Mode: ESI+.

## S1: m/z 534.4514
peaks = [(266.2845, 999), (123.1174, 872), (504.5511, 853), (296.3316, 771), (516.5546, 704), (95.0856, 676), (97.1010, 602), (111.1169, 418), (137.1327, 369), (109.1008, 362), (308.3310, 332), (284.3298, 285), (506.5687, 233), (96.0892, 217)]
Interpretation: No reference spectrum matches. No formula scored well. By mass alone: 137.1327 C10H17+, 123.1174 C9H15+, 111.1169 C8H15+, 109.1008 C8H13+, 97.1010 C7H13+, 95.0856 C7H11+. Retention time: 67.3 min.

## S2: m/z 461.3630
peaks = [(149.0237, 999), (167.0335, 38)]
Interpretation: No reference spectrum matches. No formula scored well. Retention time: 66.5 min.

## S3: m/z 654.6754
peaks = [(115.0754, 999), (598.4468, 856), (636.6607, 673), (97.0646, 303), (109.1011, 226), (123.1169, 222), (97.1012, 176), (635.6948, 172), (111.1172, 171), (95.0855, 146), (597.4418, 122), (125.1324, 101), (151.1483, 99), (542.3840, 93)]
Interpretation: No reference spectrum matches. No formula scored well. By mass alone: 151.1483 C11H19+, 125.1324 C9H17+, 123.1169 C9H15+, 111.1172 C8H15+, 109.1011 C8H13+, 97.1012 C7H13+, 95.0855 C7H11+. Retention time: 67.2 min.

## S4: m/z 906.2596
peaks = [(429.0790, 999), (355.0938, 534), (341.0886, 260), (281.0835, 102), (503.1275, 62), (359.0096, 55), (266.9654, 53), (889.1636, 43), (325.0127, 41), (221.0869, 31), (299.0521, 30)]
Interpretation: Reads as siloxane background ion. This scan alone may not settle the call. Retention time: 67.3 min.

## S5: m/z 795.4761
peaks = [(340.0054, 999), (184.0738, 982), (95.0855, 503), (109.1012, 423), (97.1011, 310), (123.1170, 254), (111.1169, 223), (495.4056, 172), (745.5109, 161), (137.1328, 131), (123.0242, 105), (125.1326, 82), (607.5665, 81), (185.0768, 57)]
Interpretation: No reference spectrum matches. No formula scored well. By mass alone: 137.1328 C10H17+, 125.1326 C9H17+, 123.1170 C9H15+, 111.1169 C8H15+, 109.1012 C8H13+, 97.1011 C7H13+, 95.0855 C7H11+. Retention time: 67.5 min.

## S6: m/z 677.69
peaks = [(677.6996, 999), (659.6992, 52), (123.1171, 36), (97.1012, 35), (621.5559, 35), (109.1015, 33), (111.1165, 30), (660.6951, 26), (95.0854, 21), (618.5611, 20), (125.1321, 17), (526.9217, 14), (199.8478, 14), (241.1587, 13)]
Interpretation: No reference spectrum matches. No formula scored well. By mass alone: 125.1321 C9H17+, 123.1171 C9H15+, 111.1165 C8H15+, 109.1015 C8H13+, 97.1012 C7H13+, 95.0854 C7H11+. Retention time: 67.7 min.

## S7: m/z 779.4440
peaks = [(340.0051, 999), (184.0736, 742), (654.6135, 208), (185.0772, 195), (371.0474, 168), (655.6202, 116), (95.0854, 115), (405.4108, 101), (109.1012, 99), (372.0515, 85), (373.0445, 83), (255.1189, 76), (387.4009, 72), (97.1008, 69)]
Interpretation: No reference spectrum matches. No formula scored well. By mass alone: 109.1012 C8H13+, 97.1008 C7H13+, 95.0854 C7H11+. Retention time: 65.5 min.

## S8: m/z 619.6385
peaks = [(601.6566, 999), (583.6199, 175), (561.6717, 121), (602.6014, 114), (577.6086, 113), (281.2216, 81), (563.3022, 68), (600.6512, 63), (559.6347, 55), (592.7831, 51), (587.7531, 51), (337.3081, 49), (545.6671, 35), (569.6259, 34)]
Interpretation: Reads as inorganic or metal-containing ion. Retention time: 67.9 min.

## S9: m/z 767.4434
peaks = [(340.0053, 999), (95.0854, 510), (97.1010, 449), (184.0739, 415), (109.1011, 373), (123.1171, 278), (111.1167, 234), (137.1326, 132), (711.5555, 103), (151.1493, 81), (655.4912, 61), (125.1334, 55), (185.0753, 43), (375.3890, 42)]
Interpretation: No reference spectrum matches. No formula scored well. By mass alone: 137.1326 C10H17+, 125.1334 C9H17+, 123.1171 C9H15+, 111.1167 C8H15+, 109.1011 C8H13+, 97.1010 C7H13+, 95.0854 C7H11+. Retention time: 65.9 min.

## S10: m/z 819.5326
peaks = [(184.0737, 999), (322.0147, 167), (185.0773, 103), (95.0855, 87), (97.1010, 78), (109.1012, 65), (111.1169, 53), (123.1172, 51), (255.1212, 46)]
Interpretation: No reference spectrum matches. No formula scored well. By mass alone: 123.1172 C9H15+, 111.1169 C8H15+, 109.1012 C8H13+, 97.1010 C7H13+, 95.0855 C7H11+. Retention time: 67.5 min.

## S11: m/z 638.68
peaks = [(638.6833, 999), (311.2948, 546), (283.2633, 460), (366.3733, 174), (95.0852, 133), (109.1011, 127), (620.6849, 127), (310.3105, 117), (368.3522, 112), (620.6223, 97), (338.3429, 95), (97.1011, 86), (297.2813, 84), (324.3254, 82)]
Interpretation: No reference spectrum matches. No formula scored well. By mass alone: 109.1011 C8H13+, 97.1011 C7H13+, 95.0852 C7H11+. Retention time: 67.7 min.

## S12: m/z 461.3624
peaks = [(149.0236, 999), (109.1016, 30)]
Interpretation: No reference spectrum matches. No formula scored well. Retention time: 65.4 min.

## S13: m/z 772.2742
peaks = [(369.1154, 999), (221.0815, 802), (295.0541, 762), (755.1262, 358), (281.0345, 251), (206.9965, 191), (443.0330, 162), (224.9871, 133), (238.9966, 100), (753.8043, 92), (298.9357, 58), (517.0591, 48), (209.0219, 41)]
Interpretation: Reads as siloxane background ion. This scan alone may not settle the call. Retention time: 66.2 min.

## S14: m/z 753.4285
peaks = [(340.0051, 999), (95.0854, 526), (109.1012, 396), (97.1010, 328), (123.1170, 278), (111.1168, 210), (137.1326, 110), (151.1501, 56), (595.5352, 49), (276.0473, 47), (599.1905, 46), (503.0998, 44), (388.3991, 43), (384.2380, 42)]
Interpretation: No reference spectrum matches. No formula scored well. By mass alone: 137.1326 C10H17+, 123.1170 C9H15+, 111.1168 C8H15+, 109.1012 C8H13+, 97.1010 C7H13+, 95.0854 C7H11+. Retention time: 64.9 min.

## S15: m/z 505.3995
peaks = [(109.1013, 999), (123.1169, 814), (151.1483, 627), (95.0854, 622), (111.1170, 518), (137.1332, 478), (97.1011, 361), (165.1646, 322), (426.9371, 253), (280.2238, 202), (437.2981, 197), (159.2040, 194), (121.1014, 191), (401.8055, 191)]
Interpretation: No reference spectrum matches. No formula scored well. By mass alone: 165.1646 C12H21+, 151.1483 C11H19+, 137.1332 C10H17+, 123.1169 C9H15+, 121.1014 C9H13+, 111.1170 C8H15+, 109.1013 C8H13+, 97.1011 C7H13+, 95.0854 C7H11+. Retention time: 65.2 min.

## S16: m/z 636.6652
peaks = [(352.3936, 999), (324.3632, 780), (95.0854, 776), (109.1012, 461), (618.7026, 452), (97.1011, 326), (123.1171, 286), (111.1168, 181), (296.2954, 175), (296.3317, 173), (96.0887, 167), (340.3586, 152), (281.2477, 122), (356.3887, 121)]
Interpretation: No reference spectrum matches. No formula scored well. By mass alone: 123.1171 C9H15+, 111.1168 C8H15+, 109.1012 C8H13+, 97.1011 C7H13+, 95.0854 C7H11+. Retention time: 67.5 min.

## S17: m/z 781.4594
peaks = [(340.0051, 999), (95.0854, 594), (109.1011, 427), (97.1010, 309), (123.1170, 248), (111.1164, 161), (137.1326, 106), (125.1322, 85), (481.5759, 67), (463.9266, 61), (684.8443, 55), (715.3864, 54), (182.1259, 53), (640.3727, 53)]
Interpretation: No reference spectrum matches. No formula scored well. By mass alone: 137.1326 C10H17+, 125.1322 C9H17+, 123.1170 C9H15+, 111.1164 C8H15+, 109.1011 C8H13+, 97.1010 C7H13+, 95.0854 C7H11+. Retention time: 67.8 min.

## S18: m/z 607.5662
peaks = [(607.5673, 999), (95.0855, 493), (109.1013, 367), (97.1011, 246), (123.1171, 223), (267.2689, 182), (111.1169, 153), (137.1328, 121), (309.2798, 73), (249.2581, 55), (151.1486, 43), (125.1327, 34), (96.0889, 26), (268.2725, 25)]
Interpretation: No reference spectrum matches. No formula scored well. By mass alone: 151.1486 C11H19+, 137.1328 C10H17+, 125.1327 C9H17+, 123.1171 C9H15+, 111.1169 C8H15+, 109.1013 C8H13+, 97.1011 C7H13+, 95.0855 C7H11+. Retention time: 66.0 min.

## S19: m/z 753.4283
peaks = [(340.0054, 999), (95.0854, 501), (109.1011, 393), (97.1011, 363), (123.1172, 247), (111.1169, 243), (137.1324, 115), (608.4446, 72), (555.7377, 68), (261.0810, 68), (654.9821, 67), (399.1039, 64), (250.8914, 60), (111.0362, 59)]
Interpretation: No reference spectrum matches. No formula scored well. By mass alone: 137.1324 C10H17+, 123.1172 C9H15+, 111.1169 C8H15+, 109.1011 C8H13+, 97.1011 C7H13+, 95.0854 C7H11+. Retention time: 66.0 min.

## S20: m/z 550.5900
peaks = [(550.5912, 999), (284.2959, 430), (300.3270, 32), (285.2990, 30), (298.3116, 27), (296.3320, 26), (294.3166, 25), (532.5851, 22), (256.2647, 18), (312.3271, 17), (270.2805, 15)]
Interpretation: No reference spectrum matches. No formula scored well. Retention time: 67.0 min.

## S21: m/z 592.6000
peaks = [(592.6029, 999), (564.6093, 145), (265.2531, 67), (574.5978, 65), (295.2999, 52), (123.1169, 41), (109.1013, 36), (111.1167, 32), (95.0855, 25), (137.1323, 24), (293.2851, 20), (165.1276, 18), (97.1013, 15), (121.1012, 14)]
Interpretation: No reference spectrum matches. No formula scored well. By mass alone: 137.1323 C10H17+, 123.1169 C9H15+, 121.1012 C9H13+, 111.1167 C8H15+, 109.1013 C8H13+, 97.1013 C7H13+, 95.0855 C7H11+. Retention time: 64.8 min.

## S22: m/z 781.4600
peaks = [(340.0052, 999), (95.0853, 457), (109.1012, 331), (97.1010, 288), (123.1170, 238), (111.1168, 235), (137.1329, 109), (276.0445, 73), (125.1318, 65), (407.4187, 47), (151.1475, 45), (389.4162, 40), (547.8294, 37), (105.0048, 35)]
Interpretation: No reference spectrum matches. No formula scored well. By mass alone: 137.1329 C10H17+, 125.1318 C9H17+, 123.1170 C9H15+, 111.1168 C8H15+, 109.1012 C8H13+, 97.1010 C7H13+, 95.0853 C7H11+. Retention time: 66.7 min.

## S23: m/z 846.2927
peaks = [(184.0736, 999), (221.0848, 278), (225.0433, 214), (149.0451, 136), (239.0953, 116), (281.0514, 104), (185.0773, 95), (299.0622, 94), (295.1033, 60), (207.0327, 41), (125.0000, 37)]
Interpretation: Reads as siloxane background ion. Retention time: 67.4 min.

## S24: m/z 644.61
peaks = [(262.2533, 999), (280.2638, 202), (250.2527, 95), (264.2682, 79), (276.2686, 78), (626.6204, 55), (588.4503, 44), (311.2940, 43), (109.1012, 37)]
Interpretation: Ion formula probably C39H80NO5+. What was isolated is the M+2 isotope of that ion. Retention time: 66.2 min.

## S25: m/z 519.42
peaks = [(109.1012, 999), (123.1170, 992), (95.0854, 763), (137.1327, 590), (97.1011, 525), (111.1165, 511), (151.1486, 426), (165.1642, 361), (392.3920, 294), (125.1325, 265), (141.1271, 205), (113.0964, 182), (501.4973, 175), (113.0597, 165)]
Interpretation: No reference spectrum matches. No formula scored well. By mass alone: 165.1642 C12H21+, 151.1486 C11H19+, 137.1327 C10H17+, 125.1325 C9H17+, 123.1170 C9H15+, 113.0964 C7H13O+, 111.1165 C8H15+, 109.1012 C8H13+, 97.1011 C7H13+, 95.0854 C7H11+. Retention time: 65.9 min.

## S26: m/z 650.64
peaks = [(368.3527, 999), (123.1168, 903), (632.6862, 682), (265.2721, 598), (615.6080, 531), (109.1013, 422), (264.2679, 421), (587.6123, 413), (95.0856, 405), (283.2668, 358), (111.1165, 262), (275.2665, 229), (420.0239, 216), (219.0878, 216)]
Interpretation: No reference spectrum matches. No formula scored well. By mass alone: 123.1168 C9H15+, 111.1165 C8H15+, 109.1013 C8H13+, 95.0856 C7H11+. Retention time: 64.8 min.

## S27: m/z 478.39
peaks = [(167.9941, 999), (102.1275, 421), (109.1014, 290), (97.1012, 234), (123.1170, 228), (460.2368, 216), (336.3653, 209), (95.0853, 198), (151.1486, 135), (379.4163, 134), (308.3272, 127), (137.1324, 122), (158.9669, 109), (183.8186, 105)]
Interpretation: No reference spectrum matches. No formula scored well. By mass alone: 151.1486 C11H19+, 137.1324 C10H17+, 123.1170 C9H15+, 109.1014 C8H13+, 102.1275 C6H16N+, 97.1012 C7H13+, 95.0853 C7H11+. Retention time: 67.1 min.

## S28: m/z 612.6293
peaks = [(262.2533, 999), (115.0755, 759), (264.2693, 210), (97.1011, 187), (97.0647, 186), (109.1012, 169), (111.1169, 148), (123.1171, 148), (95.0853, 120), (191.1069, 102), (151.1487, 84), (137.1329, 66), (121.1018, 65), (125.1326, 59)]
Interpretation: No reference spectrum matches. No formula scored well. By mass alone: 151.1487 C11H19+, 137.1329 C10H17+, 125.1326 C9H17+, 123.1171 C9H15+, 121.1018 C9H13+, 111.1169 C8H15+, 109.1012 C8H13+, 97.1011 C7H13+, 95.0853 C7H11+. Retention time: 65.4 min.

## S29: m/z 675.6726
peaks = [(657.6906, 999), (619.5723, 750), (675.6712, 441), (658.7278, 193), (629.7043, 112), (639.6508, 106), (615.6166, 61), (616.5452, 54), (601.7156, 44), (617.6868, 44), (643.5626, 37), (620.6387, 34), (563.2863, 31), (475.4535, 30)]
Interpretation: Reads as inorganic or metal-containing ion. Retention time: 67.3 min.

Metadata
Organism or sample type: Homo sapiens
Instrument: LTQ Orbitrap Velos
Study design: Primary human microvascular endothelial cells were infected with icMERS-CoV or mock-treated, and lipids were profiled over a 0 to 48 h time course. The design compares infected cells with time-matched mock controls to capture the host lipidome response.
Run details: material: primary human microvascular endothelial cells; treatment: mock infection; time: 36 h; method: lipidomics, positive mode, HSS T3 column, LTQ Orbitrap Velos; extract: MPLEx chloroform phase (lipids)
Study: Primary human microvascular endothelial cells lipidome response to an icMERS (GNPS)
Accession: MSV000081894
